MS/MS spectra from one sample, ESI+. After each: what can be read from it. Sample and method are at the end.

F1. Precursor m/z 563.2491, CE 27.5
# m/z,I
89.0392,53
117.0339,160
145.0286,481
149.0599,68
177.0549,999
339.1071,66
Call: Ion C29H39O11+, likely [M+H]+ of C29H38O11; structure open.
Peaks: 177.0549 C10H9O3+ | 149.0599 C9H9O2+ | 145.0286 C9H5O2+ | 117.0339 C8H5O+ | 89.0392 C7H5+

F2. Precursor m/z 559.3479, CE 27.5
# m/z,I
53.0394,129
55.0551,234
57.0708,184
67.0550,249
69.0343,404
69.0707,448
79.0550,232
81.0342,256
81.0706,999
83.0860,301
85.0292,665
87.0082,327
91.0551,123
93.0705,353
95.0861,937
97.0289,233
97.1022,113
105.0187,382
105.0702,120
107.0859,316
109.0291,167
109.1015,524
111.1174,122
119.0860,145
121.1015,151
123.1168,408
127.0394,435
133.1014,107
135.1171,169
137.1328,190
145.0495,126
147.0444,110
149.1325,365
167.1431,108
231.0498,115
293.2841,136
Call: By mass alone: 167.1431 C11H19O+, 149.1325 C11H17+, 137.1328 C10H17+, 135.1171 C10H15+, 133.1014 C10H13+, 127.0394 C6H7O3+, 123.1168 C9H15+, 121.1015 C9H13+, 119.0860 C9H11+, 111.1174 C8H15+, 109.1015 C8H13+, 109.0291 C6H5O2+, 107.0859 C8H11+, 105.0702 C8H9+, 105.0187 C3H5O4+, 97.0289 C5H5O2+, 95.0861 C7H11+, 93.0705 C7H9+, 87.0082 C3H3O3+, 83.0860 C6H11+, 81.0342 C5H5O+.

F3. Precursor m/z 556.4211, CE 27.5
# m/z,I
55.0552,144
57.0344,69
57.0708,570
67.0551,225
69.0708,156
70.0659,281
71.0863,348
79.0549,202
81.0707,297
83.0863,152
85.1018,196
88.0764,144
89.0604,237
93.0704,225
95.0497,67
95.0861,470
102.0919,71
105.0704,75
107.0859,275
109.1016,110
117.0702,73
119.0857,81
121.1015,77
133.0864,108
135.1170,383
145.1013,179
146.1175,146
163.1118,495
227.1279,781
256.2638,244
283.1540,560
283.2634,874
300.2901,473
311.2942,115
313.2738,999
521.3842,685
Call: Losses from the precursor: H2O + NH3 to 521.3842. Ranked ion formulas (unconfirmed): C31H58NO7+, score 0.74. If C31H58NO7+: assigned ions: 521.3842 C31H53O6+, 313.2738 C19H37O3+, 300.2901 C18H38NO2+, 283.2634 C18H35O2+, 283.1540 C15H23O5+, 256.2638 C16H34NO+, 227.1279 C12H19O4+, 163.1118 C11H15O+, 146.1175 C7H16NO2+, 145.1013 C11H13+, 135.1170 C10H15+, 121.1015 C9H13+, 119.0857 C9H11+, 117.0702 C9H9+, 109.1016 C8H13+, 107.0859 C8H11+, 105.0704 C8H9+, 102.0919 C5H12NO+, 95.0861 C7H11+, 95.0497 C6H7O+, 93.0704 C7H9+, 88.0764 C4H10NO+, 85.1018 C6H13+, 83.0863 C6H11+, 81.0707 C6H9+, 79.0549 C6H7+, 71.0863 C5H11+, 70.0659 C4H8N+, 69.0708 C5H9+, 67.0551 C5H7+, 57.0708 C4H9+, 57.0344 C3H5O+, 55.0552 C4H7+.

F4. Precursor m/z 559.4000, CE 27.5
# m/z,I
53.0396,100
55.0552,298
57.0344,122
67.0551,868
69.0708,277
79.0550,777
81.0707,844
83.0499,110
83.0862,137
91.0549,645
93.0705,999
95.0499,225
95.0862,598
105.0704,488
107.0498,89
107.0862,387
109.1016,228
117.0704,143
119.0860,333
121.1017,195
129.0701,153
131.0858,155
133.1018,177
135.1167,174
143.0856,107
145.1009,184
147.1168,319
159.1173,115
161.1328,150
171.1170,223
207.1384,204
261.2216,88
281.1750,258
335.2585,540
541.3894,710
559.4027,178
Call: Ion formula probably C34H55O6+.
Peaks: 559.4027 C34H55O6+ precursor | 541.3894 C34H53O5+ loss of H2O | 335.2585 C21H35O3+ | 281.1750 C16H25O4+ | 261.2216 C18H29O+ | 207.1384 C13H19O2+ | 171.1170 C13H15+ | 161.1328 C12H17+ | 159.1173 C12H15+ | 147.1168 C11H15+ | 145.1009 C11H13+ | 143.0856 C11H11+ | 135.1167 C10H15+ | 133.1018 C10H13+ | 131.0858 C10H11+ | 129.0701 C10H9+ | 121.1017 C9H13+ | 119.0860 C9H11+ | 117.0704 C9H9+ | 109.1016 C8H13+ | 107.0862 C8H11+ | 107.0498 C7H7O+ | 105.0704 C8H9+ | 95.0862 C7H11+ | 95.0499 C6H7O+ | 93.0705 C7H9+ | 91.0549 C7H7+ | 83.0862 C6H11+ | 83.0499 C5H7O+ | 81.0707 C6H9+ | 79.0550 C6H7+ | 69.0708 C5H9+ | 67.0551 C5H7+ | 57.0344 C3H5O+ | 55.0552 C4H7+ | 53.0396 C4H5+

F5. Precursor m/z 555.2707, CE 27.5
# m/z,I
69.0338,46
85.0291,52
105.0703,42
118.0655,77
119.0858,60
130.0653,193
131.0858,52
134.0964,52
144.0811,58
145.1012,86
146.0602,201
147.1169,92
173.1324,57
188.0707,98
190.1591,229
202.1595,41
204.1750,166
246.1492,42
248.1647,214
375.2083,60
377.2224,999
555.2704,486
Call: Ranked ion formulas (unconfirmed): C30H39N2O8+, score 0.51. If C30H39N2O8+: main product ions: 377.2224 C24H29N2O2+, 375.2083 C24H27N2O2+, 248.1647 C15H22NO2+, 246.1492 C15H20NO2+, 204.1750 C14H22N+, 202.1595 C14H20N+, 190.1591 C13H20N+, 188.0707 C11H10NO2+, 173.1324 C13H17+, 147.1169 C11H15+, 146.0602 C9H8NO+, 145.1012 C11H13+, 144.0811 C10H10N+, 134.0964 C9H12N+, 131.0858 C10H11+, 130.0653 C9H8N+, 119.0858 C9H11+, 118.0655 C8H8N+, 105.0703 C8H9+, 85.0291 C4H5O2+, 69.0338 C4H5O+.

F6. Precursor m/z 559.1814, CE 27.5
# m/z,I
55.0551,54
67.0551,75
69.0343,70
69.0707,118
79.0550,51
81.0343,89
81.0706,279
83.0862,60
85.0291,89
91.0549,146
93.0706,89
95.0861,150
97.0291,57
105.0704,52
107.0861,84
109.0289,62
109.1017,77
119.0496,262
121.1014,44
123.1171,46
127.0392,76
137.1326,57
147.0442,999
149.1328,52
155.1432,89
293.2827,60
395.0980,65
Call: Ion C28H31O12+, likely [M+H]+ of C28H30O12; structure open.
Peaks: 395.0980 C18H19O10+ | 155.1432 C10H19O+ | 149.1328 C11H17+ | 147.0442 C9H7O2+ | 137.1326 C10H17+ | 127.0392 C6H7O3+ | 123.1171 C9H15+ | 121.1014 C9H13+ | 119.0496 C8H7O+ | 109.1017 C8H13+ | 109.0289 C6H5O2+ | 107.0861 C8H11+ | 105.0704 C8H9+ | 97.0291 C5H5O2+ | 95.0861 C7H11+ | 93.0706 C7H9+ | 91.0549 C7H7+ | 85.0291 C4H5O2+ | 83.0862 C6H11+ | 81.0706 C6H9+ | 81.0343 C5H5O+ | 79.0550 C6H7+ | 69.0707 C5H9+ | 69.0343 C4H5O+ | 67.0551 C5H7+ | 55.0551 C4H7+

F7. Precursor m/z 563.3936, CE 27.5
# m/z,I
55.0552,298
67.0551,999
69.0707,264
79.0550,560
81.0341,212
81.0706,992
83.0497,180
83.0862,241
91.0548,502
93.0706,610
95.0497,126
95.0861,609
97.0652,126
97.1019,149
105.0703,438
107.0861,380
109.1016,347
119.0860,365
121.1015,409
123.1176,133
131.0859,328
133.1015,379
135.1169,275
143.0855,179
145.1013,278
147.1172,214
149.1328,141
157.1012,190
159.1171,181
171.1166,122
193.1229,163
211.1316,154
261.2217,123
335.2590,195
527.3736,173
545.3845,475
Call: Losses from the precursor: H2O to 545.3845, 2 H2O to 527.3736. By mass alone: 159.1171 C12H15+, 157.1012 C12H13+, 149.1328 C11H17+, 147.1172 C11H15+, 145.1013 C11H13+, 143.0855 C11H11+, 135.1169 C10H15+, 133.1015 C10H13+, 131.0859 C10H11+, 123.1176 C9H15+, 121.1015 C9H13+, 119.0860 C9H11+, 109.1016 C8H13+, 107.0861 C8H11+, 105.0703 C8H9+, 97.1019 C7H13+, 97.0652 C6H9O+, 95.0861 C7H11+, 95.0497 C6H7O+, 93.0706 C7H9+, 91.0548 C7H7+, 83.0862 C6H11+, 83.0497 C5H7O+, 81.0341 C5H5O+. Commonly read as 91.0548 (benzyl or tropylium), though other structures fit.

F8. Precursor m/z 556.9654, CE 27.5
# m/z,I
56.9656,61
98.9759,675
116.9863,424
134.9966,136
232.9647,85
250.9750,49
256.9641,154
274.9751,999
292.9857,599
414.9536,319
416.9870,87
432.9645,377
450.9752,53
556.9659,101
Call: Reads as inorganic or metal-containing ion.

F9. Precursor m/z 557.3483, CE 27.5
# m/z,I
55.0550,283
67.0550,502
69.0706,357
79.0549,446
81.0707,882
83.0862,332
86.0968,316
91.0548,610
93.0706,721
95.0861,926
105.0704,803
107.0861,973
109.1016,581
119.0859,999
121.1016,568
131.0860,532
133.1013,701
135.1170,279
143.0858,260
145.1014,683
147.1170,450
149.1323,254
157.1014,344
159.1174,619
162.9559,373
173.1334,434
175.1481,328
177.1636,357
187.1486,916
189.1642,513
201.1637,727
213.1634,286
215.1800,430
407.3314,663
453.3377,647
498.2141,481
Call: By mass alone: 173.1334 C13H17+, 159.1174 C12H15+, 157.1014 C12H13+, 147.1170 C11H15+, 145.1014 C11H13+, 143.0858 C11H11+, 135.1170 C10H15+, 133.1013 C10H13+, 131.0860 C10H11+, 121.1016 C9H13+, 119.0859 C9H11+, 109.1016 C8H13+, 107.0861 C8H11+, 105.0704 C8H9+, 95.0861 C7H11+, 93.0706 C7H9+, 91.0548 C7H7+, 86.0968 C5H12N+, 83.0862 C6H11+. Commonly read as 91.0548 (benzyl or tropylium), 86.0968 (leucine or isoleucine immonium), though other structures fit.

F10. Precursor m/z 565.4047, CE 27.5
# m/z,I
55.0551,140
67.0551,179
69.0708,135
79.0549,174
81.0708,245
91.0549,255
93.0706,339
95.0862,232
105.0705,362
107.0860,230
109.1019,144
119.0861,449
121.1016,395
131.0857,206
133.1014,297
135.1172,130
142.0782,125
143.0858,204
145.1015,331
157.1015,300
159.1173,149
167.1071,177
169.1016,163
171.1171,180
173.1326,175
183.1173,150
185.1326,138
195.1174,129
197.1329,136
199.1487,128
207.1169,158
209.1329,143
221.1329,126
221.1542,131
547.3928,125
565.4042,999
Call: Tentatively CC(C#CC1=C(C)CC(O)CC1(C)C)=CC=CC(C)=CC=CC=C(C)C=CC=C(C)C#CC1C(C)=CC(O)CC1(C)C or a related isomer (C40H52O2, [M+H]+).
Peaks: 565.4042 C40H53O2+ precursor | 221.1542 C14H21O2+ | 221.1329 C17H17+ | 209.1329 C16H17+ | 207.1169 C16H15+ | 199.1487 C15H19+ | 197.1329 C15H17+ | 195.1174 C15H15+ | 185.1326 C14H17+ | 183.1173 C14H15+ | 173.1326 C13H17+ | 171.1171 C13H15+ | 169.1016 C13H13+ | 167.1071 C10H15O2+ | 159.1173 C12H15+ | 157.1015 C12H13+ | 145.1015 C11H13+ | 143.0858 C11H11+ | 142.0782 C11H10+• | 135.1172 C10H15+ | 133.1014 C10H13+ | 131.0857 C10H11+ | 121.1016 C9H13+ | 119.0861 C9H11+ | 109.1019 C8H13+ | 107.0860 C8H11+ | 105.0705 C8H9+ | 95.0862 C7H11+ | 93.0706 C7H9+ | 91.0549 C7H7+ | 81.0708 C6H9+ | 79.0549 C6H7+ | 69.0708 C5H9+ | 67.0551 C5H7+ | 55.0551 C4H7+
Structure candidates, most likely first: violaxanthin, CC(C=CC=C(C)C=CC12OC1(C)CC(O)CC2(C)C)=CC=CC=C(C)C=CC=C(C)C=CC12OC1(C)CC(O)CC2(C)C as [M+H-2H2O]+: 0.05 | CC(C#CC1=C(C)CC(O)CC1(C)C)=CC=CC(C)=CC=CC=C(C)C=CC=C(C)C#CC1C(C)=CC(O)CC1(C)C as [M+H]+: 0.05 | other: 0.90

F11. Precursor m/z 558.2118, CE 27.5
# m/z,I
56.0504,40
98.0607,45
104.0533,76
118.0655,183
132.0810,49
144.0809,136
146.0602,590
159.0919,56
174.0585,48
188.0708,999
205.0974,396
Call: By mass alone: 159.0919 C10H11N2+, 144.0809 C10H10N+, 118.0655 C8H8N+. Ranked ion formulas (unconfirmed): C24H36N3O10S+, score 0.42.

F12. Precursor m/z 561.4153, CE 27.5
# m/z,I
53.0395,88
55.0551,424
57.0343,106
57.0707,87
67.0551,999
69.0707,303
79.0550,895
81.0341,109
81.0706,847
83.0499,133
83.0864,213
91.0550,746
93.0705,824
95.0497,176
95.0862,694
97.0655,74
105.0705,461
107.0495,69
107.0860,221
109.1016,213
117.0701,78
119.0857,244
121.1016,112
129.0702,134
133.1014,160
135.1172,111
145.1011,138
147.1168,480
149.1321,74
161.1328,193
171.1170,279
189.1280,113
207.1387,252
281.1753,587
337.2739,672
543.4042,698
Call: Ion formula probably C34H57O6+.
Peaks: 543.4042 C34H55O5+ loss of H2O | 337.2739 C21H37O3+ | 281.1753 C16H25O4+ | 207.1387 C13H19O2+ | 189.1280 C13H17O+ | 171.1170 C13H15+ | 161.1328 C12H17+ | 149.1321 C11H17+ | 147.1168 C11H15+ | 145.1011 C11H13+ | 135.1172 C10H15+ | 133.1014 C10H13+ | 129.0702 C10H9+ | 121.1016 C9H13+ | 119.0857 C9H11+ | 117.0701 C9H9+ | 109.1016 C8H13+ | 107.0860 C8H11+ | 107.0495 C7H7O+ | 105.0705 C8H9+ | 97.0655 C6H9O+ | 95.0862 C7H11+ | 95.0497 C6H7O+ | 93.0705 C7H9+ | 91.0550 C7H7+ | 83.0864 C6H11+ | 83.0499 C5H7O+ | 81.0706 C6H9+ | 81.0341 C5H5O+ | 79.0550 C6H7+ | 69.0707 C5H9+ | 67.0551 C5H7+ | 57.0707 C4H9+ | 57.0343 C3H5O+ | 55.0551 C4H7+ | 53.0395 C4H5+

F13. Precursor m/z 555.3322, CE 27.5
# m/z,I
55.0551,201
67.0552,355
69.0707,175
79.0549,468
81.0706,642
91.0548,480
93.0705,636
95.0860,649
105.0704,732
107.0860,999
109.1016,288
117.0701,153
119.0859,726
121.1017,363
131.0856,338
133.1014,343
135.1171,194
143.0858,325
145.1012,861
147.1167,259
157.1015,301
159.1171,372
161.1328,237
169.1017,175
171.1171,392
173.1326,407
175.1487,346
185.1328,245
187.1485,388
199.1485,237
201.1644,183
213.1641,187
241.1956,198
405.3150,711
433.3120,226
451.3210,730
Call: Ion formula probably C33H47O7+.
Peaks: 451.3210 C30H43O3+ | 433.3120 C30H41O2+ | 405.3150 C29H41O+ | 241.1956 C18H25+ | 213.1641 C16H21+ | 201.1644 C15H21+ | 199.1485 C15H19+ | 187.1485 C14H19+ | 185.1328 C14H17+ | 175.1487 C13H19+ | 173.1326 C13H17+ | 171.1171 C13H15+ | 169.1017 C13H13+ | 161.1328 C12H17+ | 159.1171 C12H15+ | 157.1015 C12H13+ | 147.1167 C11H15+ | 145.1012 C11H13+ | 143.0858 C11H11+ | 135.1171 C10H15+ | 133.1014 C10H13+ | 131.0856 C10H11+ | 121.1017 C9H13+ | 119.0859 C9H11+ | 117.0701 C9H9+ | 109.1016 C8H13+ | 107.0860 C8H11+ | 105.0704 C8H9+ | 95.0860 C7H11+ | 93.0705 C7H9+ | 91.0548 C7H7+ | 81.0706 C6H9+ | 79.0549 C6H7+ | 69.0707 C5H9+ | 67.0552 C5H7+ | 55.0551 C4H7+

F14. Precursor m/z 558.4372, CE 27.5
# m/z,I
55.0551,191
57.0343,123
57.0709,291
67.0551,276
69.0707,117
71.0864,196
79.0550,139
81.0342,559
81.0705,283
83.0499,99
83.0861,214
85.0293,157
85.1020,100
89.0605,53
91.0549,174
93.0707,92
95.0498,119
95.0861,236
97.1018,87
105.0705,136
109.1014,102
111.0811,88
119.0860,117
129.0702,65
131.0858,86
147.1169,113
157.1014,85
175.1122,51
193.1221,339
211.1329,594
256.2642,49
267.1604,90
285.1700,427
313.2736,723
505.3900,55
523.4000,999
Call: Ion formula probably C31H60NO7+.
Peaks: 523.4000 C31H55O6+ loss of H2O + NH3 | 505.3900 C31H53O5+ loss of 2 H2O + NH3 | 313.2736 C19H37O3+ | 285.1700 C15H25O5+ | 267.1604 C15H23O4+ | 256.2642 C16H34NO+ | 211.1329 C12H19O3+ | 193.1221 C12H17O2+ | 175.1122 C12H15O+ | 157.1014 C12H13+ | 147.1169 C11H15+ | 131.0858 C10H11+ | 129.0702 C10H9+ | 119.0860 C9H11+ | 111.0811 C7H11O+ | 109.1014 C8H13+ | 105.0705 C8H9+ | 97.1018 C7H13+ | 95.0861 C7H11+ | 95.0498 C6H7O+ | 93.0707 C7H9+ | 91.0549 C7H7+ | 85.1020 C6H13+ | 85.0293 C4H5O2+ | 83.0861 C6H11+ | 83.0499 C5H7O+ | 81.0705 C6H9+ | 81.0342 C5H5O+ | 79.0550 C6H7+ | 71.0864 C5H11+ | 69.0707 C5H9+ | 67.0551 C5H7+ | 57.0709 C4H9+ | 57.0343 C3H5O+ | 55.0551 C4H7+

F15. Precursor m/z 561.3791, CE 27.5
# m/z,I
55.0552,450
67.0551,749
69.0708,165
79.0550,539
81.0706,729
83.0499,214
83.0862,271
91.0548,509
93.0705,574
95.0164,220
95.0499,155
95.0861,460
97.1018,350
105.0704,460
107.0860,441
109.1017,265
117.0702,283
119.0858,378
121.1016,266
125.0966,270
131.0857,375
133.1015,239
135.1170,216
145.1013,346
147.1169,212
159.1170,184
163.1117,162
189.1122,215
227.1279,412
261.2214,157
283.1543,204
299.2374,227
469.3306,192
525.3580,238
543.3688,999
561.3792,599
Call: Ion C33H53O7+, likely [M+H]+ of C33H52O7; structure open.
Peaks: 561.3792 C33H53O7+ precursor | 543.3688 C33H51O6+ loss of H2O | 525.3580 C33H49O5+ loss of 2 H2O | 299.2374 C21H31O+ | 283.1543 C15H23O5+ | 261.2214 C18H29O+ | 227.1279 C12H19O4+ | 189.1122 C9H17O4+ | 163.1117 C11H15O+ | 159.1170 C12H15+ | 147.1169 C11H15+ | 145.1013 C11H13+ | 135.1170 C10H15+ | 133.1015 C10H13+ | 131.0857 C10H11+ | 125.0966 C8H13O+ | 121.1016 C9H13+ | 119.0858 C9H11+ | 117.0702 C9H9+ | 109.1017 C8H13+ | 107.0860 C8H11+ | 105.0704 C8H9+ | 97.1018 C7H13+ | 95.0861 C7H11+ | 95.0499 C6H7O+ | 93.0705 C7H9+ | 91.0548 C7H7+ | 83.0862 C6H11+ | 83.0499 C5H7O+ | 81.0706 C6H9+ | 79.0550 C6H7+ | 69.0708 C5H9+ | 67.0551 C5H7+ | 55.0552 C4H7+

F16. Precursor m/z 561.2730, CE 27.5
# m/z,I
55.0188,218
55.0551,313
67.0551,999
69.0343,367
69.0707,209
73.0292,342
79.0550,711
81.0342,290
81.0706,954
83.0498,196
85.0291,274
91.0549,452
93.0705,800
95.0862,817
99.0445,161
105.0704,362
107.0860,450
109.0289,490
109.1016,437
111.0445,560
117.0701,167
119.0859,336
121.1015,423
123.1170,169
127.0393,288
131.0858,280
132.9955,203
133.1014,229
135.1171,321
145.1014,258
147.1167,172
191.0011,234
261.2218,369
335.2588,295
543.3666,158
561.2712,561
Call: Ion formula probably C27H45O10S+.
Peaks: 561.2712 C27H45O10S+ precursor | 335.2588 C21H35O3+ | 261.2218 C18H29O+ | 191.0011 C6H7O5S+ | 147.1167 C11H15+ | 145.1014 C11H13+ | 135.1171 C10H15+ | 133.1014 C10H13+ | 132.9955 C4H5O3S+ | 131.0858 C10H11+ | 127.0393 C6H7O3+ | 123.1170 C9H15+ | 121.1015 C9H13+ | 119.0859 C9H11+ | 117.0701 C9H9+ | 111.0445 C6H7O2+ | 109.1016 C8H13+ | 109.0289 C6H5O2+ | 107.0860 C8H11+ | 105.0704 C8H9+ | 99.0445 C5H7O2+ | 95.0862 C7H11+ | 93.0705 C7H9+ | 91.0549 C7H7+ | 85.0291 C4H5O2+ | 83.0498 C5H7O+ | 81.0706 C6H9+ | 81.0342 C5H5O+ | 79.0550 C6H7+ | 73.0292 C3H5O2+ | 69.0707 C5H9+ | 69.0343 C4H5O+ | 67.0551 C5H7+ | 55.0551 C4H7+ | 55.0188 C3H3O+

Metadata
Species named by the depositors: Perilla frutescens
MS platform: Q Exactive
Dataset: Reference metabolome of Perilla frutescens, several tissues, redundant spectra removed
